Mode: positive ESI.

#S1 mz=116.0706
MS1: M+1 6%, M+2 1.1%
70.065, 10000 C4H8N+
116.071, 2812 precursor
ID: Tentatively Proline, O=C(O)C1CCCN1 (C5H9NO2, [M+H]+). (p = 0.61). Retention time: 2.5 min. Collision energy 40.
Ranked candidates for C5H9NO2 [M+H]+: Proline, O=C(O)C1CCCN1 (0.61); other (0.39)

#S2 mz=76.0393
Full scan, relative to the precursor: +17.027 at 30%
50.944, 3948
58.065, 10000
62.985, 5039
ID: Best ion formula, uncertain: C2H6NO2+. Some main peaks are unassigned, so the spectrum may be mixed. Retention time: 2.5 min. Collision energy 40.

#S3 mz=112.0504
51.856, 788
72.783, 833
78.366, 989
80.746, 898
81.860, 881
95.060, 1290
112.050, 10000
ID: Ion formula C4H6N3O+; adduct and structure open. This scan alone may not settle the call. Retention time: 2.5 min. Collision energy 40.

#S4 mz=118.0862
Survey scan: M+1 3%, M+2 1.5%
55.055, 821 C4H7+
72.081, 10000 C4H10N+
ID: Ion formula C5H12NO2+; adduct and structure open. Class: Carboxylic acids and derivatives. (p = 1.00). Retention time: 2.6 min. Collision energy 40.

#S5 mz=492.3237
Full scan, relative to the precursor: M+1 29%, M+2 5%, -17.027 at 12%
57.070, 1891 C4H9+
251.047, 9097 C12H12O4P+
307.109, 10000 C16H20O4P+
363.172, 3984 C20H28O4P+
ID: Best ion formula, uncertain: C28H47NO4P+. (p = 0.68). Retention time: 2.6 min. Collision energy 40.
Ranked candidates for C28H43O4P [M+NH4]+: bis(2,4-ditert-butylphenyl) hydrogen phosphate, CC(C)(C)c1ccc(OP(=O)(O)Oc2ccc(C(C)(C)C)cc2C(C)(C)C)c(C(C)(C)C)c1 (0.12); other (0.88)

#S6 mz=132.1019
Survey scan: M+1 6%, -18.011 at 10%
69.070, 570 C5H9+
86.096, 10000 C5H12N+
ID: Tentatively Isoleucine, CCC(C)C(N)C(=O)O or a related isomer (C6H13NO2, [M+H]+). (p = 0.53). Retention time: 2.7 min. Collision energy 40.
Ranked candidates for C6H13NO2 [M+H]+: Isoleucine, CCC(C)C(N)C(=O)O (0.53); Leucine, CC(C)CC(N)C(=O)O (0.09); Norleucine, CCCCC(N)C(=O)O (0.03); other (0.35)

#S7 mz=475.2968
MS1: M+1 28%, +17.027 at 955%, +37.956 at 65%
57.070, 2106 C4H9+
251.047, 10000 C12H12O4P+
307.109, 3801 C16H20O4P+
363.172, 689 C20H28O4P+
ID: Tentatively bis(2,4-ditert-butylphenyl) hydrogen phosphate, CC(C)(C)c1ccc(OP(=O)(O)Oc2ccc(C(C)(C)C)cc2C(C)(C)C)c(C(C)(C)C)c1 (C28H43O4P, [M+H]+). Another ion of the same compound would help confirm this. (p = 0.54). Retention time: 2.7 min. Collision energy 40.

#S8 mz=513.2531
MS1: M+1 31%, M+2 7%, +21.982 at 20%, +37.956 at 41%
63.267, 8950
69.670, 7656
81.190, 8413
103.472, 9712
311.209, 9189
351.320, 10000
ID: Ion formula C28H43KO4P+; adduct and structure open. Another ion of the same compound would help confirm this. Some main peaks are unassigned, so the spectrum may be mixed. Retention time: 2.7 min. Collision energy 40.

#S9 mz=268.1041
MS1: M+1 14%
136.062, 10000 C5H6N5+
ID: Ion formula C10H14N5O4+; adduct and structure open. This scan alone may not settle the call. (p = 0.97). Retention time: 2.7 min. Collision energy 40.
Ranked candidates for C10H13N5O4 [M+H]+: 2-(hydroxymethyl)-5-(2-imino-1H-purin-9-yl)oxolane-3,4-diol, N=c1nc2c(c[nH]1)ncn2C1OC(CO)C(O)C1O (0.12); Adenosine, Nc1ncnc2c1ncn2C1OC(CO)C(O)C1O (0.08); 2-(6-aminopurin-9-yl)oxane-3,4,5-triol, Nc1ncnc2c1ncn2C1OCC(O)C(O)C1O (0.04); Nc1nncc2c1ncn2C1OC(CO)C(O)C1O (0.03); other (0.73)

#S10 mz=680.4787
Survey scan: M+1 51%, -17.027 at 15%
57.070, 1605 C4H9+ from *C(C)(C)C
59.061, 461
327.078, 1802 C18H16O4P+
383.140, 5566 C22H24O4P+
439.203, 10000 C26H32O4P+
495.266, 7832 C30H40O4P+
ID: Likely Tris(2,4-di-tert-butylphenyl)phosphate, CC(C)(C)c1ccc(OP(=O)(Oc2ccc(C(C)(C)C)cc2C(C)(C)C)Oc2ccc(C(C)(C)C)cc2C(C)(C)C)c(C(C)(C)C)c1 (C42H63O4P, [M+NH4]+). Class: Organic phosphoric acids and derivatives. (p = 0.78). Retention time: 2.7 min. Collision energy 40.
Ranked candidates for C42H63O4P [M+NH4]+: Tris(2,4-di-tert-butylphenyl)phosphate, CC(C)(C)c1ccc(OP(=O)(Oc2ccc(C(C)(C)C)cc2C(C)(C)C)Oc2ccc(C(C)(C)C)cc2C(C)(C)C)c(C(C)(C)C)c1 (0.78); other (0.22)

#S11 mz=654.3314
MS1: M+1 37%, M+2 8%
57.070, 3274 C4H9+
83.049, 1854 C5H7O+
147.117, 3020 C11H15+
239.047, 1630 C11H12O4P+
337.023, 10000 C11H15O8P2+
393.086, 4482 C15H23O8P2+
413.055, 529 C17H19O8P2+
469.117, 2407 C21H27O8P2+
525.180, 3450 C25H35O8P2+
581.242, 1405 C29H43O8P2+
ID: Best ion formula, uncertain: C33H54NO8P2+. (p = 0.59). Retention time: 2.8 min. Collision energy 40.
Ranked candidates for C33H50O8P2 [M+NH4]+: CC(C)(C)c1ccc(OP2(=O)OCC3(CO2)COP(=O)(Oc2ccc(C(C)(C)C)cc2C(C)(C)C)OC3)c(C(C)(C)C)c1 (0.35); other (0.65)

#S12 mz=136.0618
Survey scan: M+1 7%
74.296, 105
94.040, 126 C4H4N3+
119.035, 148 C5H3N4+
129.801, 101
136.062, 10000 precursor
ID: Ion formula C5H6N5+; adduct and structure open. (p = 1.00). Retention time: 2.8 min. Collision energy 40.

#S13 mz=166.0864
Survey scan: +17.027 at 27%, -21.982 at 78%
51.413, 593
61.035, 727
84.458, 905
90.574, 826
120.081, 10000 C8H10N+
124.669, 827
125.312, 757
ID: Likely formula C9H11NO2 ([M+H]+, ion C9H12NO2+). This scan alone may not settle the call. (p = 0.83). Retention time: 2.8 min. Collision energy 40.
Ranked candidates for C9H11NO2 [M+H]+: Phenylalanine, NC(Cc1ccccc1)C(=O)O (0.10); other (0.90)

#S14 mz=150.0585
56.050, 9861 C3H6N+
61.011, 8403 C2H5S+
104.053, 10000 C4H10NS+
107.896, 8096
147.878, 8855
ID: Likely formula C5H11NO2S ([M+H]+, ion C5H12NO2S+). Class: Carboxylic acids and derivatives. (p = 0.83). Retention time: 2.8 min. Collision energy 40.
Ranked candidates for C5H11NO2S [M+H]+: Methionine, CSCCC(N)C(=O)O (0.48); other (0.52)

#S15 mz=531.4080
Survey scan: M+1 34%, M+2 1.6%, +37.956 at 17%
55.018, 547 C3H3O+
57.070, 3589 C4H9+
59.061, 1201
69.070, 619 C5H9+
71.086, 3025 C5H11+
73.028, 2681 C3H5O2+
77.006, 1006 C2H5OS+
85.101, 1539 C6H13+
105.000, 10000 C3H5O2S+
ID: [M+H]+ of C30H58O5S; probably CCCCCCCCCCCCOC(=O)CCSCCC(=O)OCCCCCCC(O)CCCCC or a near isomer. (p = 0.87). Retention time: 2.8 min. Collision energy 40.
Ranked candidates for C30H58O5S [M+H]+: Didodecyl 3,3'-sulphinylbispropionate, CCCCCCCCCCCCOC(=O)CC[S+]([O-])CCC(=O)OCCCCCCCCCCCC (0.30); CCCCCCCCCCCCOC(=O)CCSCCC(=O)OCCCCCCC(O)CCCCC (0.05); CCCCCCCCCCCCOC(=O)CCSCC(O)C(=O)OCCCCCCCCCCCC (0.04); CC(C)CCCCCCCCCOC(=O)CC[S+]([O-])CCC(=O)OCCCCCCCCCC(C)C (in silico) (0.03); CCCCCCCCCCCCOC(=O)CCSCCC(=O)OCCCCCCCCCCCCO (in silico) (0.03); other (0.55)

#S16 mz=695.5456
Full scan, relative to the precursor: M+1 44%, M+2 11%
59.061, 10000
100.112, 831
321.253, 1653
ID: Small ions: 100.112 C6H14N+, 59.061 C2H7N2+. Retention time: 2.8 min. Collision energy 40.

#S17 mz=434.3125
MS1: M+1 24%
59.061, 10000 C2H7N2+
ID: Ion formula C23H40N5O3+; adduct and structure open. Another ion of the same compound would help confirm this. (p = 0.95). Retention time: 2.9 min. Collision energy 40.

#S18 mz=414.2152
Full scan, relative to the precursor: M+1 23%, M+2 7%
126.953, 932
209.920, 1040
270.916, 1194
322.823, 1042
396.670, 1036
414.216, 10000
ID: Best ion formula, uncertain: C21H33KN3O3+. Another ion of the same compound would help confirm this. Retention time: 2.9 min. Collision energy 40.

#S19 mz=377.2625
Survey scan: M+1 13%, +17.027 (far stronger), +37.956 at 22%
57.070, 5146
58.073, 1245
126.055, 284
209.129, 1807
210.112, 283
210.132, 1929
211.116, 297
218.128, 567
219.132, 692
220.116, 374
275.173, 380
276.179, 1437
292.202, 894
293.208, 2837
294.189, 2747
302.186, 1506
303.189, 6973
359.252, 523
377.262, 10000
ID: Ion formula C21H34N3O3+; adduct and structure open. What was isolated is the M+1 isotope of that ion. Retention time: 2.9 min. Collision energy 40.

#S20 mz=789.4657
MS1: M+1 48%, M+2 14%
414.215, 10000 C21H33KN3O3+
ID: Best ion formula, uncertain: C42H66KN6O6+. Another ion of the same compound would help confirm this. (p = 0.62). Retention time: 2.9 min. Collision energy 40.

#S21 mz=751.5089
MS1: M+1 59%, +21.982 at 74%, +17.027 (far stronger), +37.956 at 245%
57.070, 753 C4H9+
209.128, 748 C11H17N2O2+
292.202, 882 C16H26N3O2+
293.186, 1398 C16H25N2O3+
302.186, 2306 C17H24N3O2+
376.259, 10000 C21H34N3O3+
ID: Best ion formula, uncertain: C42H67N6O6+. Class: Benzene and substituted derivatives. (p = 0.81). Retention time: 3.0 min. Collision energy 40.

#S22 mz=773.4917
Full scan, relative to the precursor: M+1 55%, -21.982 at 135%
398.241, 10000 C21H33N3NaO3+
ID: Best ion formula, uncertain: C42H66N6NaO6+. Another ion of the same compound would help confirm this. (p = 0.79). Retention time: 3.0 min. Collision energy 40.

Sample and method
Species: Homo sapiens
Mass spectrometer: Thermo Q Exactive Plus Orbitrap
Preparation in this study: CD163 magnetic bead isolation of myeloid cells, dried, reconstituted in 50% acetonitrile; HILIC XBridge Amide column, Q Exactive Plus, positive/negative polarity switching, m/z 70-850.
Run details: material: peripheral blood myeloid cells; clinical group: glioblastoma; treatment: PBMC; chromatography: HILIC; Water''s Xbridge amide (100 x 3mm, 3.5 um)
Dataset: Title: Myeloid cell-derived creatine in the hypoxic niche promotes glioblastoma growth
